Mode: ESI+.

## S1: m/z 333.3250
(119.0788,5),
(122.0812,13),
(123.0901,52) "C7H11N2+",
(124.0917,10),
(135.0913,16) "C8H11N2+",
(224.8729,5),
(290.2907,7),
(318.3003,11) "C21H38N2+•",
(319.3065,8),
(333.3257,100) "C22H41N2+ (precursor)"
Best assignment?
Tentative composition C22H41N2+. Elutes at 10.3 min.

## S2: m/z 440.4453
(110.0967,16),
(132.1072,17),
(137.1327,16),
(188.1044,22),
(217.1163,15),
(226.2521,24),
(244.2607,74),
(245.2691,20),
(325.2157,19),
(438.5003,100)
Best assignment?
Small ions: 137.1327 C10H17+, 110.0967 C7H12N+. Elutes at 10.6 min.

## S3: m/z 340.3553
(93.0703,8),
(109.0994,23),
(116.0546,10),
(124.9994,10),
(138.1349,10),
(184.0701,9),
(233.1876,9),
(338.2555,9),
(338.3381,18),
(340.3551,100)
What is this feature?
Small ions: 93.0703 C7H9+. Elutes at 9.7 min.

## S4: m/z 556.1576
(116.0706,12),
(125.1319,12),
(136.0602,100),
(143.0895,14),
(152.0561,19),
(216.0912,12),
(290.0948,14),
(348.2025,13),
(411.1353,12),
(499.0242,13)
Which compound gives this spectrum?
Small ions: 125.1319 C9H17+, 116.0706 C5H10NO2+. Elutes at 3.1 min.

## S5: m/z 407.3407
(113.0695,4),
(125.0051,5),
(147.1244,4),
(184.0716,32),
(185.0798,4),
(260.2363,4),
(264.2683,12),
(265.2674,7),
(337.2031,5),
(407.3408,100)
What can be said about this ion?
Small ions: 147.1244 C5H15N4O+. Elutes at 8.1 min.

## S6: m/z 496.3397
(104.1048,18),
(184.0712,100) "C9H12O4+•",
(185.0802,16) "C9H13O4+",
(186.0657,10),
(293.0858,10),
(312.2292,14) "C14H35NO4P+",
(313.2779,17),
(371.2254,10),
(480.3435,10),
(494.3330,11)
What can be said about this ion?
Tentative composition C24H51NO7P+. Class: Glycerophospholipids. Elutes at 6.2 min.

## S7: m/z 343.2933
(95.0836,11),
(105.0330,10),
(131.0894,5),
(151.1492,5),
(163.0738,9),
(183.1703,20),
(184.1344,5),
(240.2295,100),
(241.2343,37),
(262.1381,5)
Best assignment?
The ion is C19H39N2O3+. This scan alone may not settle the call. Some main peaks are unassigned, so the spectrum may be mixed. Elutes at 5.5 min.

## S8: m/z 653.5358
(245.2247,20) "C18H29+",
(261.2164,10),
(263.2353,21) "C18H31O+",
(335.2542,12),
(337.2727,100) "C21H37O3+",
(338.2766,26),
(339.2873,21) "C21H39O3+",
(599.5035,51) "C39H67O4+ loss of 3 H2O",
(600.5064,16),
(617.5124,24) "C39H69O5+ loss of 2 H2O"
Which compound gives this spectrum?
Tentative composition C39H73O7+. Elutes at 9.3 min.

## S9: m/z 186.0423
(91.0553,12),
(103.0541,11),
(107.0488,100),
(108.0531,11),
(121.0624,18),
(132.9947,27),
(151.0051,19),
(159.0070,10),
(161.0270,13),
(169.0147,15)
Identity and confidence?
Neutral losses: H2O + NH3 to 151.0051. Candidate ion formulas, none certain: C7H9ClN3O+ 0.12. Elutes at 3.5 min.

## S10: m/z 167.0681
(103.0562,16),
(105.0698,8) "C8H9+ loss of CH2O3",
(106.0665,8),
(107.0494,100) "C7H7O+ loss of C2H4O2",
(108.9354,7),
(118.0633,8),
(122.0228,10),
(125.9895,10),
(130.0220,10),
(135.0981,9)
Annotation?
Tentative composition C9H11O3+. This scan alone may not settle the call. Elutes at 3.4 min.
Ranked candidates for C9H10O3 [M+H]+: 3-(4-hydroxyphenyl)propionic acid, O=C(O)CCc1ccc(O)cc1 (24%); not listed (76%)

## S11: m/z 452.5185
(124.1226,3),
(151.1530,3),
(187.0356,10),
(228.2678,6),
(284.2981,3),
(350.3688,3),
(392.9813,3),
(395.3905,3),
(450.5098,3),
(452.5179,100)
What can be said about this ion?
No confident match or formula. Elutes at 10.2 min.

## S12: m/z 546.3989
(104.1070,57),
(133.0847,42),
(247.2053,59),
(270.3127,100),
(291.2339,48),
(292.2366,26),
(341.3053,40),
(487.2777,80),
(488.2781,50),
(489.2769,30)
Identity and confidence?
Tentative composition C29H56NO8+. Elutes at 7.1 min.

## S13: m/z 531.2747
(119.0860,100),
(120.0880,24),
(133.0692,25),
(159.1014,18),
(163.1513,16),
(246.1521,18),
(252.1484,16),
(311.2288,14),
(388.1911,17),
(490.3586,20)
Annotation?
Small ions: 159.1014 C8H15O3+, 119.0860 C9H11+. Elutes at 8.3 min.

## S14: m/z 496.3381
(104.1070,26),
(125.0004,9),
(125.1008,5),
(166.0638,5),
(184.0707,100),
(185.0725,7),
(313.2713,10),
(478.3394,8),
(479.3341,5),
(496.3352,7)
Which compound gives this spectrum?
The ion is C24H51NO7P+. Elutes at 6.3 min.

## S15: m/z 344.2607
(97.1026,14),
(116.0551,14),
(123.1153,23) "C9H15+",
(240.2667,100) "C16H34N+",
(241.2693,19),
(254.2838,14) "C17H36N+ loss of C2H2O2S",
(264.2646,15),
(286.3071,12),
(298.2560,26) "C18H36NS+ loss of CH2O2",
(299.2580,16)
What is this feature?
Ion C19H38NO2S+, likely [M+H]+ of C19H37NO2S; structure open. Class: Carboxylic acids and derivatives. This scan alone may not settle the call. Elutes at 7.5 min.
Ranked candidates for C19H37NO2S [M+H]+: CCCCCCCCCCCCCCCC1NC(C(=O)O)CS1 (in silico) (18%); not listed (82%)

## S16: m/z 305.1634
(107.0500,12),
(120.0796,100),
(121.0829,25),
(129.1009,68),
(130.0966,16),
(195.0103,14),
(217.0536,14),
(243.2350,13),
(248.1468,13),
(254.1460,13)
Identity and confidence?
Tentative composition C20H21N2O+. Elutes at 3.3 min.

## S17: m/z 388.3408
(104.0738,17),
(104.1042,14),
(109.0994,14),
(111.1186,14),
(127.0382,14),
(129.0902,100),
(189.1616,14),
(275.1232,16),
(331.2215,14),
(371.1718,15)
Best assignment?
Tentative composition C22H46NO4+. This scan alone may not settle the call. Some main peaks are unassigned, so the spectrum may be mixed. Elutes at 6.7 min.

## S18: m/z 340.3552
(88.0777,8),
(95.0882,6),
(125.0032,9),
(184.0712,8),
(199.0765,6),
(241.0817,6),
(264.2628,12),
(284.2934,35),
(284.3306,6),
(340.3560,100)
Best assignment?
Tentative composition C22H46NO+. Elutes at 9.5 min.

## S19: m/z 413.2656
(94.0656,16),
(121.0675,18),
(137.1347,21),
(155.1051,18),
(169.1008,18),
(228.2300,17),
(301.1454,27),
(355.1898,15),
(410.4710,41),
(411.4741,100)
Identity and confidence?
Tentative composition C24H38NaO4+. This scan alone may not settle the call. Some main peaks are unassigned, so the spectrum may be mixed. Elutes at 9.2 min.

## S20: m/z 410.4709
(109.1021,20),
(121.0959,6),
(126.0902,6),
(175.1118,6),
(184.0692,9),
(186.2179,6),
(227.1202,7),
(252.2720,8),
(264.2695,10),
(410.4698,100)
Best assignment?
Small ions: 121.0959 C4H13N2O2+. Elutes at 9.2 min.

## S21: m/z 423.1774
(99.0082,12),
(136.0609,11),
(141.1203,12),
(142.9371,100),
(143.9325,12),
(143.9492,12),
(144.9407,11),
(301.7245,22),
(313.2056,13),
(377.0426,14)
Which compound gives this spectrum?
Small ions: 99.0082 C4H3O3+. Elutes at 5.8 min.

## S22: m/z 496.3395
(95.0842,7) "C7H11+",
(104.1082,7),
(125.0006,12),
(184.0715,100) "C5H15NO4P+",
(324.2436,7),
(337.1050,11),
(337.1999,10),
(361.2318,8),
(394.2504,7) "C22H37NO3P+",
(478.3365,9)
Annotation?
Tentative composition C24H51NO7P+. Elutes at 6.2 min.

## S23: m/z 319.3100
(96.0698,7),
(122.0838,12) "C7H10N2+•",
(123.0903,86) "C7H11N2+",
(124.0936,15),
(135.0906,9) "C8H11N2+",
(149.1078,6) "C9H13N2+",
(176.1263,6),
(297.9461,6),
(304.2835,12),
(319.3114,100) "C21H39N2+ (precursor)"
What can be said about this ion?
Ion C21H39N2+, likely [M+H]+ of C21H38N2; structure open. Elutes at 10.0 min.
Ranked candidates for C21H38N2 [M+H]+: 4-methyl-1-N,3-N-bis(5-methylhexan-2-yl)benzene-1,3-diamine, Cc1ccc(NC(C)CCC(C)C)cc1NC(C)CCC(C)C (8%); CC(C)CCC(C)Nc1ccc(N(C)C(C)CCC(C)C)cc1 (in silico) (5%); not listed (87%)

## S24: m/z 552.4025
(133.0876,12),
(153.0570,8),
(155.0067,9),
(165.1143,8),
(173.0187,16),
(355.3529,9),
(380.3881,10) "C25H50NO+",
(411.3824,100) "C26H51O3+",
(412.3865,35),
(413.3904,8)
Which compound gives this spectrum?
Tentatively the lipid LPE 23:0 (C28H58NO7P, [M+H]+). This scan alone may not settle the call. Elutes at 8.8 min.

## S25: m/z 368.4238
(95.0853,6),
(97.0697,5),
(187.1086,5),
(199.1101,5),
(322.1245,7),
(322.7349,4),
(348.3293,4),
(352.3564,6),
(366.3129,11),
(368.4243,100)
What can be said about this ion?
Small ions: 95.0853 C7H11+. Elutes at 9.1 min.

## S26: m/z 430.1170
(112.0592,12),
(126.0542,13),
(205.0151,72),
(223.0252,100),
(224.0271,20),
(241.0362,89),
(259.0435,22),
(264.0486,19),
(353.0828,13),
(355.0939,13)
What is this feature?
Candidate ion formulas, none certain: C17H25N3O6PS+ 0.10. Elutes at 3.5 min.

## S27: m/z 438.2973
(121.0716,14),
(131.0008,14),
(155.0124,10),
(165.1148,12) "C10H15NO+•",
(219.1853,14),
(266.1251,12),
(266.2823,100) "C18H36N+",
(267.2914,34),
(284.2914,16),
(341.2968,11)
Identity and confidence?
Tentative composition C21H45NO6P+. This scan alone may not settle the call. Elutes at 6.8 min.

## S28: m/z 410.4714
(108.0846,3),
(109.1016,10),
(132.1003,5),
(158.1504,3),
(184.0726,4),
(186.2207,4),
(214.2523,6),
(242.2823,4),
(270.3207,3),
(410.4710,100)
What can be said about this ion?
Small ions: 109.1016 C8H13+. Elutes at 9.4 min.

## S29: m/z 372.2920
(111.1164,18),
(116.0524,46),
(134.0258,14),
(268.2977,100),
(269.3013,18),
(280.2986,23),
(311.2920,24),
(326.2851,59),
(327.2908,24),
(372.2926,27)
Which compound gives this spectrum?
Candidate ion formulas, none certain: C21H42NO2S+ 0.62. Top candidate: [M+H]+ of C21H41NO2S. Under C21H42NO2S+: main product ions: 326.2851 C20H40NS+, 311.2920 C20H39O2+, 280.2986 C19H38N+, 268.2977 C18H38N+, 134.0258 C4H8NO2S+, 116.0524 C5H10NS+, 111.1164 C8H15+. Elutes at 7.9 min.

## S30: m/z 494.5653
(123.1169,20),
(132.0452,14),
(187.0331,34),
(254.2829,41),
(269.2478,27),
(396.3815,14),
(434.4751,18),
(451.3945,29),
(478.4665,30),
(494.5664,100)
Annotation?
Small ions: 123.1169 C9H15+. Elutes at 10.2 min.

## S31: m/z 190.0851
(103.0536,15) "C8H7+ loss of C3H5NO2",
(106.9076,11),
(108.0782,12),
(109.0641,13) "C7H9O+ loss of C4H3NO",
(110.0712,12),
(117.0547,12),
(130.0653,100) "C9H8N+ loss of C2H4O2",
(131.0654,12),
(134.0996,12),
(143.0683,12)
What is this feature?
Ion C11H12NO2+, likely [M+H]+ of C11H11NO2; structure open. Elutes at 4.7 min.

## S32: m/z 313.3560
(100.0746,13),
(106.0440,10),
(109.1015,21) "C8H13+",
(157.0843,11),
(157.1216,11),
(223.1042,11),
(268.3012,11),
(284.2909,13),
(296.3283,100) "C20H42N+ loss of NH3",
(297.3272,38) "C19H41N2+ loss of CH4"
Which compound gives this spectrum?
Tentative composition C20H45N2+. Class: Organonitrogen compounds. Elutes at 6.7 min.

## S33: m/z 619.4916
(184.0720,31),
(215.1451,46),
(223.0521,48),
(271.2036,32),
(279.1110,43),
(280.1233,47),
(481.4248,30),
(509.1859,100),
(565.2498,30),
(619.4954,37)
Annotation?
Unassigned. Elutes at 9.3 min.

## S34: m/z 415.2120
(98.9866,7),
(107.0852,14) "C8H11+",
(119.0857,100) "C9H11+",
(120.0903,14),
(133.0632,15) "C9H9O+",
(135.0795,7) "C9H11O+",
(136.0936,7),
(278.9530,5),
(339.3276,5),
(355.2191,6)
Annotation?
Tentative composition C24H31O6+. This scan alone may not settle the call. Elutes at 5.7 min.

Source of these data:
Organism or sample type: Homo sapiens
Instrument: maXis
Run details: clinical group: cystic fibrosis; treatment: culture in medium at set pH; material: cystic fibrosis sputum; dose: pH 6.5
Dataset: WinCF pH Experiment Dec 2015
